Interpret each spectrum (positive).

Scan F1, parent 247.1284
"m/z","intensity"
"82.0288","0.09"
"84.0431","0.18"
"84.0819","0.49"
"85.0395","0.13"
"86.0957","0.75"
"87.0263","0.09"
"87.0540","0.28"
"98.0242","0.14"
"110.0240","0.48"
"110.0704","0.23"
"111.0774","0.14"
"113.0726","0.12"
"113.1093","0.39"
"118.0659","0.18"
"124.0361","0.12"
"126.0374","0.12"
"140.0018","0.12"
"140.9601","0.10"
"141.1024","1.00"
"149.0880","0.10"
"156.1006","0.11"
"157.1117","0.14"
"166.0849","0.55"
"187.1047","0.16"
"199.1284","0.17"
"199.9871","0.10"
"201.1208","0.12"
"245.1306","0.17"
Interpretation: The ion is C10H19N2O5+. This scan alone may not settle the call. Elutes at 1.2 min.

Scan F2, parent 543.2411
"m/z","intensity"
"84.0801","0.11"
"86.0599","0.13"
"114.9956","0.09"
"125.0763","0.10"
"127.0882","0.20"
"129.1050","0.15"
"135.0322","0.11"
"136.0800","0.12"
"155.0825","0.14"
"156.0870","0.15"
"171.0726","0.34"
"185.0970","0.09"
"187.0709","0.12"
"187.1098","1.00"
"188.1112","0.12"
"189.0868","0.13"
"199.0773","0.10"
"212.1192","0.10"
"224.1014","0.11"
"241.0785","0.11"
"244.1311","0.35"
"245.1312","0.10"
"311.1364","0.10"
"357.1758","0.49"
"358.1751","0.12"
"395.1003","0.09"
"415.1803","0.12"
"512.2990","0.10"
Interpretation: Likely formula C22H34N6O10 ([M+H]+, ion C22H35N6O10+). This scan alone may not settle the call. Confidence 0.85. Elutes at 1.0 min.
Peaks: 358.1751 = C19H24N3O4+; 241.0785 = C5H13N4O7+; 189.0868 = C7H13N2O4+; 187.1098 = C11H13N3+•; 187.0709 = C7H11N2O4+; 185.0970 = C13H13O+; 156.0870 = C5H10N5O+; 135.0322 = C7H5NO2+•; 86.0599 = C4H8NO+; 84.0801 = C5H10N+

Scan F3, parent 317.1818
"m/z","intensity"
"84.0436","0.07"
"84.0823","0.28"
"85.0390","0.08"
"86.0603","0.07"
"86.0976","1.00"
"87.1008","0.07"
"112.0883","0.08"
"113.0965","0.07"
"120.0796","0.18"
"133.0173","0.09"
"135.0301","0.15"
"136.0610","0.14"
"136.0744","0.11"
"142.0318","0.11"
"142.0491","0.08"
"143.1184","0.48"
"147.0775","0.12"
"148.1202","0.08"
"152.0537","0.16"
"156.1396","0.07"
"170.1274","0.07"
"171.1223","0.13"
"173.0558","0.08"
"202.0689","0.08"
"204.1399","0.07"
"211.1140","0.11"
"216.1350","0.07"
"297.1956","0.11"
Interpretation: The ion is C13H25N4O5+. This scan alone may not settle the call. Elutes at 1.1 min.

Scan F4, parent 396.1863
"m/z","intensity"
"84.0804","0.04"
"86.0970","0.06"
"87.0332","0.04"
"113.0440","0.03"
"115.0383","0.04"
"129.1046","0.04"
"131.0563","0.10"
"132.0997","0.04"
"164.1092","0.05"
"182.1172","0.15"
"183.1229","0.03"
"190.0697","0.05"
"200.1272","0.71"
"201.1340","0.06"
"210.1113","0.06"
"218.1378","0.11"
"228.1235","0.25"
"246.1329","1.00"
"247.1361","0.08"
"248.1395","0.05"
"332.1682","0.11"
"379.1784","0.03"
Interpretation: Likely formula C16H29NO10 ([M+H]+, ion C16H30NO10+). Confidence 0.80. Elutes at 0.9 min.
Peaks: 332.1682 = C15H26NO7+ (CH2O2 + H2O lost); 246.1329 = C11H20NO5+; 228.1235 = C11H18NO4+; 218.1378 = C10H20NO4+; 210.1113 = C11H16NO3+; 200.1272 = C10H18NO3+; 190.0697 = C7H12NO5+; 182.1172 = C10H16NO2+; 115.0383 = C5H7O3+; 86.0970 = C5H12N+

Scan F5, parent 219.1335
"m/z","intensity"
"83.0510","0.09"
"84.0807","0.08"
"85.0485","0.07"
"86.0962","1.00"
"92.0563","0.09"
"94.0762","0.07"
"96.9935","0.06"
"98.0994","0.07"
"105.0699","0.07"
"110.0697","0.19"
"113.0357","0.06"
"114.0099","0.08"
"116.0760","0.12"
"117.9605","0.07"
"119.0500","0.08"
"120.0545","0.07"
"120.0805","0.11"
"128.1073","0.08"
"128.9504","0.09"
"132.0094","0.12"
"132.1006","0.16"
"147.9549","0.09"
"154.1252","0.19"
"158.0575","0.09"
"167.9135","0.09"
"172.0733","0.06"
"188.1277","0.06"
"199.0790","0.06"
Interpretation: Tentative composition C9H19N2O4+. Likely class: Carboxylic acids and derivatives. Confidence 0.73. Elutes at 1.0 min.
Peaks: 128.1073 = C7H14NO+ (C2H5NO3 lost); 120.0805 = C8H10N+ (CH9NO4 lost); 105.0699 = C8H9+; 86.0962 = C5H12N+; 84.0807 = C5H10N+

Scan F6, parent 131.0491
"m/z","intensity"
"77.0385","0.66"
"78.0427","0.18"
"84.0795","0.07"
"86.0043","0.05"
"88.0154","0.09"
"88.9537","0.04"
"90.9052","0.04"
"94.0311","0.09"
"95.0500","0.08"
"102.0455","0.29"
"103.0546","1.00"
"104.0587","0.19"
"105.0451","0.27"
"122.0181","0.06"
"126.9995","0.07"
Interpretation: The ion is C9H7O+. This scan alone may not settle the call. Confidence 0.98. Elutes at 1.0 min.
Peaks: 103.0546 = C8H7+ (CO lost); 102.0455 = C8H6+•; 77.0385 = C6H5+ (C3H2O lost)

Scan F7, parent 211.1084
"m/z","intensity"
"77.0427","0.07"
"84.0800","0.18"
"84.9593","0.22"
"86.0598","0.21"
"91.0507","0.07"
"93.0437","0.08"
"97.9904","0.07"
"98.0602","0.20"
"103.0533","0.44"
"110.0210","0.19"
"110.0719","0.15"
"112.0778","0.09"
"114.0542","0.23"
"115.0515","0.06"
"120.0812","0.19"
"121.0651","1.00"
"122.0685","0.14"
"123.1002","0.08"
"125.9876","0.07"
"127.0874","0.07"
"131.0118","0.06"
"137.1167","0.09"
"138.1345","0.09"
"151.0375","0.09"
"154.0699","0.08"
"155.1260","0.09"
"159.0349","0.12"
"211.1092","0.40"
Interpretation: Tentative composition C10H15N2O3+. Confidence 0.53. Elutes at 1.1 min.
Peaks: 211.1092 = precursor; 127.0874 = C6H11N2O+ (C4H4O2 lost); 121.0651 = C8H9O+ (C2H6N2O2 lost); 120.0812 = C8H10N+ (C2H5NO3 lost); 114.0542 = C5H8NO2+ (C5H7NO lost); 103.0533 = C8H7+; 98.0602 = C5H8NO+; 93.0437 = C5H5N2+; 91.0507 = C2H7N2O2+; 86.0598 = C4H8NO+; 84.0800 = C5H10N+

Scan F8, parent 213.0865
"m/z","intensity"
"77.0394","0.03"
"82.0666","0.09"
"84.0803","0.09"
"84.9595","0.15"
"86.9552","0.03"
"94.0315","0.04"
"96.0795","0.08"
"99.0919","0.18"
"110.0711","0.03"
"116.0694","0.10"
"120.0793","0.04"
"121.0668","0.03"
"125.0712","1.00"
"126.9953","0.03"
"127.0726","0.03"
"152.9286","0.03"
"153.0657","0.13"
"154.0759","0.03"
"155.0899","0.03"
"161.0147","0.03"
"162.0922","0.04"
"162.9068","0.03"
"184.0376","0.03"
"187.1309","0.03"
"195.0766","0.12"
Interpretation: Likely formula C9H12N2O4 ([M+H]+, ion C9H13N2O4+). Confidence 0.74. Elutes at 1.0 min.
Peaks: 195.0766 = C9H11N2O3+ (H2O lost); 153.0657 = C7H9N2O2+ (C2H4O2 lost); 125.0712 = C6H9N2O+ (C3H4O3 lost); 99.0919 = C5H11N2+; 84.0803 = C5H10N+
Possible structures for C9H12N2O4 [M+H]+ (probability): O=C(O)CC1NC(=O)C2CCCN2C1=O: 0.15; (1,3-dimethyl-2,6-dioxopyrimidin-4-yl)methyl acetate, CC(=O)OCc1cc(=O)n(C)c(=O)n1C: 0.04; not listed: 0.81

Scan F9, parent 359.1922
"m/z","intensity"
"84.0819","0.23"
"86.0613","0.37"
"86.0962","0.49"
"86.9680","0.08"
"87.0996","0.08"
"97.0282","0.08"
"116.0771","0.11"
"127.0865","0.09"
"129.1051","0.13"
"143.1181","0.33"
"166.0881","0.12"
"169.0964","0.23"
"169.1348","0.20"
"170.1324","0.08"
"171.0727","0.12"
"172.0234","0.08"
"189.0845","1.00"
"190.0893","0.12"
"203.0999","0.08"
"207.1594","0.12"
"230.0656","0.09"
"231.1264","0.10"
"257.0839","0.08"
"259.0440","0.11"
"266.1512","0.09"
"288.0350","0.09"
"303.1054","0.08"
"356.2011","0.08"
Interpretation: The ion is C15H27N4O6+. This scan alone may not settle the call. Elutes at 1.1 min.

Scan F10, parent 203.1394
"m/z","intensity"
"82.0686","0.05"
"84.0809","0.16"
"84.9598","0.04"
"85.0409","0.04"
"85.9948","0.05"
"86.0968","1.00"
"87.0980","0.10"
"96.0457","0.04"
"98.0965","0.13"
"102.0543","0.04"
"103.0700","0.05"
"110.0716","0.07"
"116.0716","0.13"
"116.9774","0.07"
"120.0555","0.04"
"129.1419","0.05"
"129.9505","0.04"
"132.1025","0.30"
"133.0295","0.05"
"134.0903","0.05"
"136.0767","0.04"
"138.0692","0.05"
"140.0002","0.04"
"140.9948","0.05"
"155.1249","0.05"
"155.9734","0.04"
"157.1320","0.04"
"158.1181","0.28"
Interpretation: Likely formula C9H18N2O3 ([M+H]+, ion C9H19N2O3+). Likely class: Carboxylic acids and derivatives. Confidence 0.86. Elutes at 1.1 min.
Peaks: 158.1181 = C8H16NO2+ (CH3NO lost); 132.1025 = C6H14NO2+ (C3H5NO lost); 102.0543 = C4H8NO2+; 98.0965 = C6H12N+; 86.0968 = C5H12N+; 84.0809 = C5H10N+

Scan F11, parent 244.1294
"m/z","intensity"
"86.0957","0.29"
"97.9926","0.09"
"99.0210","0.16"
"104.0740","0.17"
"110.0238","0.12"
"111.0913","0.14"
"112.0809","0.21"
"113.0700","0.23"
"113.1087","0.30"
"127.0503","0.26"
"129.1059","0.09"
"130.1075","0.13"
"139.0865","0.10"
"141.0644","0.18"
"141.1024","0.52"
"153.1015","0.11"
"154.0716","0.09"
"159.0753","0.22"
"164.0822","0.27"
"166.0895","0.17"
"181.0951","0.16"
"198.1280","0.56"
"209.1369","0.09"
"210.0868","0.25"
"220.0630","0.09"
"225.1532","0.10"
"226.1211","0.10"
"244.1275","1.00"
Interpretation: Tentative composition C10H18N3O4+. This scan alone may not settle the call. Elutes at 1.1 min.

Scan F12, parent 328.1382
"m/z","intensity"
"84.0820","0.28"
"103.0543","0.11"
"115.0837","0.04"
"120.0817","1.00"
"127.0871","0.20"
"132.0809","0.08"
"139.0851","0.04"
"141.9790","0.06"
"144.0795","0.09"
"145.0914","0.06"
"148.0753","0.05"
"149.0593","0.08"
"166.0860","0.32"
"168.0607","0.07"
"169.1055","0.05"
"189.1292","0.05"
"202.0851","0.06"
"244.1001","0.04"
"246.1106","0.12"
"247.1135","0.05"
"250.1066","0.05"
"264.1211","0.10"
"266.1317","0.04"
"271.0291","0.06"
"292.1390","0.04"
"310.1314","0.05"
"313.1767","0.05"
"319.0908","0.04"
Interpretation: The ion is C15H22NO7+. This scan alone may not settle the call. Elutes at 1.1 min.

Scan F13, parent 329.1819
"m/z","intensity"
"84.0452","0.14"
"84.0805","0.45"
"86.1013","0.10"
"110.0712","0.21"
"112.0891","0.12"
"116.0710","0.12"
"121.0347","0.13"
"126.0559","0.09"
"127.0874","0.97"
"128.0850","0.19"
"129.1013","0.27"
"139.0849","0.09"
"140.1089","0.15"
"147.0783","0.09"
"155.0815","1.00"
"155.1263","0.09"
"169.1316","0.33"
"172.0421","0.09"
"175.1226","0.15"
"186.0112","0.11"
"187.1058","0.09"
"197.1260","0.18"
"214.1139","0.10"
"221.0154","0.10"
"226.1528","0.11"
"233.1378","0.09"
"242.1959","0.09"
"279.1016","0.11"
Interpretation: Tentative composition C14H25N4O5+. Confidence 0.80. Elutes at 1.0 min.
Peaks: 233.1378 = C11H21O5+ (C3H4N4 lost); 175.1226 = C11H15N2+; 155.0815 = C7H11N2O2+; 129.1013 = C6H13N2O+; 127.0874 = C6H11N2O+; 116.0710 = C5H10NO2+; 110.0712 = C5H8N3+; 84.0805 = C5H10N+; 84.0452 = C4H6NO+

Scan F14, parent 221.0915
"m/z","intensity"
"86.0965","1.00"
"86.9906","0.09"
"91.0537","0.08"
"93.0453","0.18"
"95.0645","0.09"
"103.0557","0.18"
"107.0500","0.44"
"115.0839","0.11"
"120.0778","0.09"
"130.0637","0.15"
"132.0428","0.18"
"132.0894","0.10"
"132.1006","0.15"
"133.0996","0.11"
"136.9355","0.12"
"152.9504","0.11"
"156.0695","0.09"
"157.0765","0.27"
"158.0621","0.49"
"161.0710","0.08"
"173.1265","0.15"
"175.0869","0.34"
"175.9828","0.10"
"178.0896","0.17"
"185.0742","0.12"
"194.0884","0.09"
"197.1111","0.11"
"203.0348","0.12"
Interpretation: The ion is C11H13N2O3+. This scan alone may not settle the call. Elutes at 1.2 min.

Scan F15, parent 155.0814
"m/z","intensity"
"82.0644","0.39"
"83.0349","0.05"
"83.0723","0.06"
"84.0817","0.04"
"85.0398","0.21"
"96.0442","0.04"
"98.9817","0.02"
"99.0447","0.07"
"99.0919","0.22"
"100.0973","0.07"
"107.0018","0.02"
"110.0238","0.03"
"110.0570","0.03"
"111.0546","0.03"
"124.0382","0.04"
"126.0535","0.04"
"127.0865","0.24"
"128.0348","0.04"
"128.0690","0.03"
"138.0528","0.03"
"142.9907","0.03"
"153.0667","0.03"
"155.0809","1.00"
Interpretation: [M+H]+ of C7H10N2O2; probably Cyclo-prolylglycine, O=C1NCC(=O)N2CCCC12 or a near isomer. Likely class: Carboxylic acids and derivatives. Confidence 0.76. Elutes at 0.9 min.
Peaks: 155.0809 = precursor; 127.0865 = C6H11N2O+ (CO lost); 124.0382 = C6H6NO2+ (CH5N lost); 111.0546 = C5H7N2O+ (C2H4O lost); 110.0238 = C5H4NO2+ (C2H7N lost); 99.0919 = C5H11N2+ (C2O2 lost); 99.0447 = C5H7O2+ (C2H4N2 lost); 96.0442 = C5H6NO+ (C2H5NO lost); 85.0398 = C3H5N2O+ (C4H6O lost); 82.0644 = C5H8N+ (C2H3NO2 lost)
Possible structures for C7H10N2O2 [M+H]+ (probability): Cyclo-prolylglycine, O=C1NCC(=O)N2CCCC12: 0.76; 3-prop-2-enylpiperazine-2,5-dione, C=CCC1NC(=O)CNC1=O: 0.08; not listed: 0.16

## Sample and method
Instrument: maXis
Strain: Propionibacterium acnes HL046PA2
Extract: methanol
Medium: fecal culture medium with bile salts
Time: 72 h anaerobic incubation
Method: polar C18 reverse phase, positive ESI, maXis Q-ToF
Run type: medium control
Study: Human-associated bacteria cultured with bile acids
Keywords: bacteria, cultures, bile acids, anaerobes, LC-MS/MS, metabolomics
